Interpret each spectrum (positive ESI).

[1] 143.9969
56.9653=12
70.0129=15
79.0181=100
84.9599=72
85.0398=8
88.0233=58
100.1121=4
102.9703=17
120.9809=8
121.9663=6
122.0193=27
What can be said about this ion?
By mass alone: 79.0181 C5H3O+. Elutes at 154 s.

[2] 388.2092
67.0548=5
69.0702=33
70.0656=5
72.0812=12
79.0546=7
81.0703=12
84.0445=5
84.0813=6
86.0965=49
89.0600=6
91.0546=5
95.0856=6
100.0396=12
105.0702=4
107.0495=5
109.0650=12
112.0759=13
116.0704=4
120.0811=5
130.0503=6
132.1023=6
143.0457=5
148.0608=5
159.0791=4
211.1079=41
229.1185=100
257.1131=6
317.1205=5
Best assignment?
Ion formula probably C22H30NO5+. This scan alone may not settle the call. Elutes at 155 s.
Assigned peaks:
  67.0548 C5H7+
  69.0702 C5H9+
  70.0656 C4H8N+
  72.0812 C4H10N+
  79.0546 C6H7+
  81.0703 C6H9+
  84.0445 C4H6NO+
  84.0813 C5H10N+
  86.0965 C5H12N+
  91.0546 C7H7+
  95.0856 C7H11+
  100.0396 C4H6NO2+
  105.0702 C8H9+
  107.0495 C7H7O+
  109.0650 C7H9O+
  112.0759 C6H10NO+
  116.0704 C5H10NO2+
  120.0811 C8H10N+
  130.0503 C5H8NO3+
  132.1023 C6H14NO2+
  148.0608 C5H10NO4+

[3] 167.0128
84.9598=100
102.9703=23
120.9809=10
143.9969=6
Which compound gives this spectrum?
Reads as calcium adduct ion (CaC5H7N2O2+). Elutes at 158 s.

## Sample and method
Source given for the study: environmental samples
Instrument: Q Exactive
Preparation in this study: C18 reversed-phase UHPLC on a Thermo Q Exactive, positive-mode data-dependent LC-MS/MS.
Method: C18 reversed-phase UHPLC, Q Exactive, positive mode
Project: EMP 500 Metabolomics
